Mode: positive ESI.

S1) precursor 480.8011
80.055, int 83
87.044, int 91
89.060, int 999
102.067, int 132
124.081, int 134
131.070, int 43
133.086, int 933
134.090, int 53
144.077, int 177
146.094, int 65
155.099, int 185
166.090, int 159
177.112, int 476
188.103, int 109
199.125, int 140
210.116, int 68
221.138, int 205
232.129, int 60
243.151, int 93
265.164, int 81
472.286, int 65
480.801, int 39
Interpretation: Low-mass fragments fit 89.060 C4H9O2+, 87.044 C4H7O2+. Possible markers: 89.060 (polyethylene glycol unit). No formula scored well. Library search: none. Retention time: 10.8 min.

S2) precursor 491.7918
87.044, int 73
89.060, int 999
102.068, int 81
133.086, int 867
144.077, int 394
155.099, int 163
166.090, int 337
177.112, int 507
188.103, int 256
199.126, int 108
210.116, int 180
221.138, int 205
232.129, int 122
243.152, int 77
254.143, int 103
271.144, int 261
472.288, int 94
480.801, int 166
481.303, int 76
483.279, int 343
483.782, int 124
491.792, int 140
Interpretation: Low-mass fragments fit 89.060 C4H9O2+, 87.044 C4H7O2+. Possible markers: 89.060 (polyethylene glycol unit). No formula scored well. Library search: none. Retention time: 10.8 min.

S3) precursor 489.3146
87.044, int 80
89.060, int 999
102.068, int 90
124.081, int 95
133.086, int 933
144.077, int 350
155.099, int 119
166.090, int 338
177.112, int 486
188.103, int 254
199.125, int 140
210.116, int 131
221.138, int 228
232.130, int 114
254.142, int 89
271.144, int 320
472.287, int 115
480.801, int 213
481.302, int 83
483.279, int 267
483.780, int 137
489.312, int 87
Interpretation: Neutral losses: NH3 to 472.287. Low-mass fragments fit 89.060 C4H9O2+, 87.044 C4H7O2+. Possible markers: 89.060 (polyethylene glycol unit). No formula scored well. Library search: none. Retention time: 10.8 min.

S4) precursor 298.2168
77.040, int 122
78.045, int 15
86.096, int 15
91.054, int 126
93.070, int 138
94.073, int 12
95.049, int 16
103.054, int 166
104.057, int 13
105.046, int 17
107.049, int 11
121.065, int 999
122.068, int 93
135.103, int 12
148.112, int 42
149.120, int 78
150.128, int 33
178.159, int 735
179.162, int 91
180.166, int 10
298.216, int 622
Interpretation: Likely formula C20H27NO ([M+H]+, ion C20H28NO+). Class: Benzene and substituted derivatives. (p = 0.87). Retention time: 10.8 min.
Candidates for C20H27NO [M+H]+, with the chance of each: 4-[2-(6-phenylhexylamino)ethyl]phenol, Oc1ccc(CCNCCCCCCc2ccccc2)cc1 30%; none of these 70%
Fragment ions: m/z 298.216 precursor; m/z 178.159 C12H20N+ loss of C8H8O; m/z 148.112 C10H14N+ loss of C10H14O; m/z 121.065 C8H9O+ loss of C12H19N; m/z 103.054 C8H7+ loss of C12H21NO; m/z 93.070 C7H9+; m/z 91.054 C7H7+; m/z 77.040 C6H5+

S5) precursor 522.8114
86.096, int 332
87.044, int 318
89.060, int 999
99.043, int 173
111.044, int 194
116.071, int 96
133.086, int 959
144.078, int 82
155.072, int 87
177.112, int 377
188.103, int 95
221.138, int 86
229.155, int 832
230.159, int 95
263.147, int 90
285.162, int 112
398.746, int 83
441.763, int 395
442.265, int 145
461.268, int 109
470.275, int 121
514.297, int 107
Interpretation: Low-mass fragments fit 116.071 C5H10NO2+, 89.060 C4H9O2+, 87.044 C4H7O2+, 86.096 C5H12N+. Possible markers: 89.060 (polyethylene glycol unit), 86.096 (leucine or isoleucine immonium). No formula scored well. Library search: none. Retention time: 10.8 min.

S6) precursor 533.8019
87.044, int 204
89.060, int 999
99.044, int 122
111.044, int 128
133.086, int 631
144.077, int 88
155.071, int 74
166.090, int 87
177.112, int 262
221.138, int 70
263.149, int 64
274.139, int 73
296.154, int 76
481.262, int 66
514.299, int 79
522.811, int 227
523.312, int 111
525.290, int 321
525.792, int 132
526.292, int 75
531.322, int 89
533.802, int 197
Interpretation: Low-mass fragments fit 89.060 C4H9O2+, 87.044 C4H7O2+. Possible markers: 89.060 (polyethylene glycol unit). No formula scored well. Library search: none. Retention time: 10.9 min.

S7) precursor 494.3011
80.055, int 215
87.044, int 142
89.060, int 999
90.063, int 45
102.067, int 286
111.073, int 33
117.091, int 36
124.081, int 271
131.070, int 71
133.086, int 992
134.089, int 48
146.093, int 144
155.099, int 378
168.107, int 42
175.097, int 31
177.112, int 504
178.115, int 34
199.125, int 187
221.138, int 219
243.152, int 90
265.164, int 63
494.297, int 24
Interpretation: Low-mass fragments fit 89.060 C4H9O2+, 87.044 C4H7O2+. Possible markers: 89.060 (polyethylene glycol unit). No formula scored well. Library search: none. Retention time: 11.0 min.

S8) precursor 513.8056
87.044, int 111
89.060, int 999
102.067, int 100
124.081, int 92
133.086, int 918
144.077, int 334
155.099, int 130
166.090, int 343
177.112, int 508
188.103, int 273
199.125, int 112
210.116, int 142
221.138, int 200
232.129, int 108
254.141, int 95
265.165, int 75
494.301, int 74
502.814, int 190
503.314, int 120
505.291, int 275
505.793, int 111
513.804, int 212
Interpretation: Low-mass fragments fit 89.060 C4H9O2+, 87.044 C4H7O2+. Possible markers: 89.060 (polyethylene glycol unit). No formula scored well. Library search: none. Retention time: 11.0 min.

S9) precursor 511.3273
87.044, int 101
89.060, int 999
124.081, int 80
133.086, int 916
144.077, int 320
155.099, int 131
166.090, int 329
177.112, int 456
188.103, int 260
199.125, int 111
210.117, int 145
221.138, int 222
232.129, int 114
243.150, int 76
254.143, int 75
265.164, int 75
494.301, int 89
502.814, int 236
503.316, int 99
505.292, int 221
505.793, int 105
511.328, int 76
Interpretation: Low-mass fragments fit 89.060 C4H9O2+, 87.044 C4H7O2+. Possible markers: 89.060 (polyethylene glycol unit). No formula scored well. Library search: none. Retention time: 11.0 min.

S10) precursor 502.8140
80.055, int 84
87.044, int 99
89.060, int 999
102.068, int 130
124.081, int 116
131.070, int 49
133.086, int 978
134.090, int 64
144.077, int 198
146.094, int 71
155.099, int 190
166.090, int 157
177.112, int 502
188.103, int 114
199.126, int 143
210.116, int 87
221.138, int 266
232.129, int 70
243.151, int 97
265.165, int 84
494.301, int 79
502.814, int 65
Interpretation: Low-mass fragments fit 89.060 C4H9O2+, 87.044 C4H7O2+. Possible markers: 89.060 (polyethylene glycol unit). No formula scored well. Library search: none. Retention time: 11.0 min.

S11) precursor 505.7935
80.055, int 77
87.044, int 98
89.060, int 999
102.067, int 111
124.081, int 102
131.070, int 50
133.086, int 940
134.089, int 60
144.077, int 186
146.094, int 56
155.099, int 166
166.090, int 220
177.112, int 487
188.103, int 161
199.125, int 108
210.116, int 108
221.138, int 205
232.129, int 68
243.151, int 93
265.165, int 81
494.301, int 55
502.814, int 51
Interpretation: Low-mass fragments fit 89.060 C4H9O2+, 87.044 C4H7O2+. Possible markers: 89.060 (polyethylene glycol unit). No formula scored well. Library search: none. Retention time: 11.1 min.

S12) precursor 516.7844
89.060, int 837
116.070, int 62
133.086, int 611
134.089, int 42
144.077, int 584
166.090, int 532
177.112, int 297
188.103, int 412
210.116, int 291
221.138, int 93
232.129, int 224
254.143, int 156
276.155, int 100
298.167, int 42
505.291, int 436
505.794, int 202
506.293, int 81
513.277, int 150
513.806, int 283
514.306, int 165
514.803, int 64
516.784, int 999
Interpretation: Low-mass fragments fit 116.070 C5H10NO2+, 89.060 C4H9O2+. Possible markers: 89.060 (polyethylene glycol unit). No formula scored well. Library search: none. Retention time: 11.1 min.

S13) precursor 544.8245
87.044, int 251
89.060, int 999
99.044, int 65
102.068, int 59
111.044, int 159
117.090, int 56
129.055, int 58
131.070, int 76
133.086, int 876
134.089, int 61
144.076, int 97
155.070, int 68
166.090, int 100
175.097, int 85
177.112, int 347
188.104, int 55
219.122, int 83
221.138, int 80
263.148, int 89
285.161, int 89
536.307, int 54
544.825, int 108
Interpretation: Low-mass fragments fit 89.060 C4H9O2+, 87.044 C4H7O2+. Possible markers: 89.060 (polyethylene glycol unit). No formula scored well. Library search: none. Retention time: 11.1 min.

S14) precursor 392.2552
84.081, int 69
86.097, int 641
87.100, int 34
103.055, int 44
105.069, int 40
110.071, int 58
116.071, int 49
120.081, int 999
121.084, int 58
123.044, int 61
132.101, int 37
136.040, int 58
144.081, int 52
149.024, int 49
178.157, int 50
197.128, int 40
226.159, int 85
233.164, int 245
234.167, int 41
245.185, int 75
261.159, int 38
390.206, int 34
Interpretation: [M+H]+ of C21H33N3O4; a weak lead is Phe-Ile-Leu, CCC(C)C(NC(=O)C(N)Cc1ccccc1)C(=O)NC(CC(C)C)C(=O)O or something close to it. Class: Polypeptides. (p = 0.52). Retention time: 11.2 min.
Fragment ions: m/z 245.185 C12H25N2O3+ loss of C9H9NO; m/z 233.164 C14H21N2O+ loss of C7H13NO3; m/z 226.159 C16H20N+ loss of C5H14N2O4; m/z 149.024 C8H5O3+; m/z 136.040 C7H6NO2+; m/z 123.044 C7H7O2+; m/z 120.081 C8H10N+; m/z 116.071 C5H10NO2+; m/z 110.071 C5H8N3+; m/z 103.055 C8H7+; m/z 86.097 C5H12N+; m/z 84.081 C5H10N+

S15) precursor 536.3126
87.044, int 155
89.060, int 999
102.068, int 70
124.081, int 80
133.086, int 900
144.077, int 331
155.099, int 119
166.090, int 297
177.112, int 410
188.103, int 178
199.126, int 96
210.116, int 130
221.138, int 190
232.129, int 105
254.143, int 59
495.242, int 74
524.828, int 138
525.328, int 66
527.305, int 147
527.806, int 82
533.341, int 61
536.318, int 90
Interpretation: Low-mass fragments fit 89.060 C4H9O2+, 87.044 C4H7O2+. Possible markers: 89.060 (polyethylene glycol unit). Tentative formulas, best first: C29H47NO6P+, score 0.16. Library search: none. Retention time: 11.2 min.

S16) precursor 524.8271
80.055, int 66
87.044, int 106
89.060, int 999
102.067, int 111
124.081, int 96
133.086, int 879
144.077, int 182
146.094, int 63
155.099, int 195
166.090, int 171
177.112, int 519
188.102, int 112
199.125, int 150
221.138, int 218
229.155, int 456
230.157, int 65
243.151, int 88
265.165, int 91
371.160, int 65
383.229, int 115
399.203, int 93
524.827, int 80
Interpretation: Low-mass fragments fit 89.060 C4H9O2+, 87.044 C4H7O2+. Possible markers: 89.060 (polyethylene glycol unit). No formula scored well. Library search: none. Retention time: 11.2 min.

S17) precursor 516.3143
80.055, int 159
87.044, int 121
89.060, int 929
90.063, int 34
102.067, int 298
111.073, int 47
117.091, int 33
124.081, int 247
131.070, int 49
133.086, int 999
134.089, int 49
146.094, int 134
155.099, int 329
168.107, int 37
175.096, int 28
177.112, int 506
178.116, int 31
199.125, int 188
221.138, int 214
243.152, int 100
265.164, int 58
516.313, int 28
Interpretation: Low-mass fragments fit 89.060 C4H9O2+, 87.044 C4H7O2+. Possible markers: 89.060 (polyethylene glycol unit). No formula scored well. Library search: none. Retention time: 11.2 min.

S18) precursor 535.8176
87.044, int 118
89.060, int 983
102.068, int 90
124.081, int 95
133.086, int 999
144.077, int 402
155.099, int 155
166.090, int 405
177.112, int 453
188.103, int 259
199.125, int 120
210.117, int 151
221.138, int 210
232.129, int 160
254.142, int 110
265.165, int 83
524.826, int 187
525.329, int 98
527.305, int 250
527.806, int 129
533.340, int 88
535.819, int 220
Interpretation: Low-mass fragments fit 89.060 C4H9O2+, 87.044 C4H7O2+. Possible markers: 89.060 (polyethylene glycol unit). No formula scored well. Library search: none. Retention time: 11.2 min.

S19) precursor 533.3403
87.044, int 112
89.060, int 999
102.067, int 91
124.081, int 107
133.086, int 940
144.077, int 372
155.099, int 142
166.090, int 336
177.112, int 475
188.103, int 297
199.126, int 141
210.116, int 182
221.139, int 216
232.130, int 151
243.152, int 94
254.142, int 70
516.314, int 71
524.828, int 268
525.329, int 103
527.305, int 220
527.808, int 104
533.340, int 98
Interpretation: Low-mass fragments fit 89.060 C4H9O2+, 87.044 C4H7O2+. Possible markers: 89.060 (polyethylene glycol unit). No formula scored well. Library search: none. Retention time: 11.2 min.

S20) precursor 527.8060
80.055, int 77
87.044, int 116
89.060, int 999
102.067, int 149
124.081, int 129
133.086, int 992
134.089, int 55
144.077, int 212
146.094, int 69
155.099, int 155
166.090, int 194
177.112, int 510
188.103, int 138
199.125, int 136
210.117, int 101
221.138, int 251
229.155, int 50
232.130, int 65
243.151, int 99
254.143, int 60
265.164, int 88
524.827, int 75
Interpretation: Low-mass fragments fit 89.060 C4H9O2+, 87.044 C4H7O2+. Possible markers: 89.060 (polyethylene glycol unit). No formula scored well. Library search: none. Retention time: 11.3 min.

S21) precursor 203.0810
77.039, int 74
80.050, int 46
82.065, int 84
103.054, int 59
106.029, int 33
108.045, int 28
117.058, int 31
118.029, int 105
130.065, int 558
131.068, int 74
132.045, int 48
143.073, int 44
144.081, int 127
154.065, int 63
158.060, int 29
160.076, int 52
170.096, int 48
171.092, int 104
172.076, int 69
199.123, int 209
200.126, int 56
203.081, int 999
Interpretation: Likely formula C11H10N2O2 ([M+H]+, ion C11H11N2O2+). (p = 0.83). Retention time: 11.4 min.
Fragment ions: m/z 203.081 precursor; m/z 160.076 C10H10NO+ loss of HNCO; m/z 158.060 C10H8NO+ loss of CH3NO; m/z 132.045 C8H6NO+ loss of C3H5NO; m/z 130.065 C9H8N+ loss of C2H3NO2; m/z 118.029 C7H4NO+ loss of C4H7NO; m/z 108.045 C6H6NO+ loss of C5H5NO; m/z 106.029 C6H4NO+ loss of C5H7NO; m/z 103.054 C8H7+ loss of C3H4N2O2; m/z 82.065 C5H8N+ loss of C6H3NO2; m/z 80.050 C5H6N+ loss of C6H5NO2; m/z 77.039 C6H5+ loss of C5H6N2O2

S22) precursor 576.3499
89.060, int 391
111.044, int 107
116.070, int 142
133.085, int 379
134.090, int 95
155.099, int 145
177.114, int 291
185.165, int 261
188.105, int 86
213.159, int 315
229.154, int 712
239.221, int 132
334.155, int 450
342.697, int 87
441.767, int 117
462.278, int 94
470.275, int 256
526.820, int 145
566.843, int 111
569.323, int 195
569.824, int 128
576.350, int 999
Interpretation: Low-mass fragments fit 116.070 C5H10NO2+, 89.060 C4H9O2+. Possible markers: 89.060 (polyethylene glycol unit). No formula scored well. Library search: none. Retention time: 11.4 min.

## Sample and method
Sample origin: Xenorhabdus eapokensis
Acquired on: impact
This injection: extract: n-butanol extract of XAD-16 resin; method: UPLC-ESI-qTOF Impact II, positive mode; material: bacterial culture extract
Dataset: Xenorhabdus eapokensis
